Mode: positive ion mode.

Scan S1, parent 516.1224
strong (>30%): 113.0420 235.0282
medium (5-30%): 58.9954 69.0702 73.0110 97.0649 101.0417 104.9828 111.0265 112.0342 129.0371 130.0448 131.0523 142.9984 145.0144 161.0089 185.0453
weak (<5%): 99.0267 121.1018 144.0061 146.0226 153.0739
Small ions: 97.0649 C6H9O+, 69.0702 C5H9+. RT = 11.8 min

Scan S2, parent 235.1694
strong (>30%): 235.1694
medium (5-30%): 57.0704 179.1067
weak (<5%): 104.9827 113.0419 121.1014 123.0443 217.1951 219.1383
[M+H]+ of C15H22O2, probably 3,5-Ditert-butyl-4-hydroxybenzaldehyde, CC(C)(C)c1cc(C=O)cc(C(C)(C)C)c1O. (p = 0.88). RT = 11.8 min.
Assigned peaks: 235.1694 C15H23O2+ (precursor); 179.1067 C11H15O2+ from *c1cc(C=O)cc(C(C)(C)C)c1O; 123.0443 C7H7O2+; 57.0704 C4H9+ from *C(C)(C)C
Candidates for C15H22O2 [M+H]+, with the chance of each: 88% 3,5-Ditert-butyl-4-hydroxybenzaldehyde, CC(C)(C)c1cc(C=O)cc(C(C)(C)C)c1O; 6% 3,5-Di-tert-butylsalicylaldehyde, CC(C)(C)c1cc(C=O)c(O)c(C(C)(C)C)c1; 6% none of these

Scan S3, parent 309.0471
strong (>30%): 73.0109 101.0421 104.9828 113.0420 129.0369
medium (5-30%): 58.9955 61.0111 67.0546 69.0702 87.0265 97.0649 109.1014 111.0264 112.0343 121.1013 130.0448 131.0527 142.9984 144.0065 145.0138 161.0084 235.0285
Formula candidates: C11H17O6S2+, score 0.23. Small ions: 145.0138 C5H5O5+, 97.0649 C6H9O+, 69.0702 C5H9+, 67.0546 C5H7+. RT = 11.8 min

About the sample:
Source given for the study: 818|Bacteroides thetaiotaomicron
Instrument: Q Exactive
Study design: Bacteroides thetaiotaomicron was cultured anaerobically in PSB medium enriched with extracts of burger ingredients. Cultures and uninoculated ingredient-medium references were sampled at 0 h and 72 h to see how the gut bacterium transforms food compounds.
Time: 0 h
Treatment: Onions extract
Method: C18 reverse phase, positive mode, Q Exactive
Medium: PSB
Extract: C18 SPE, methanol-water (1:1)
Project: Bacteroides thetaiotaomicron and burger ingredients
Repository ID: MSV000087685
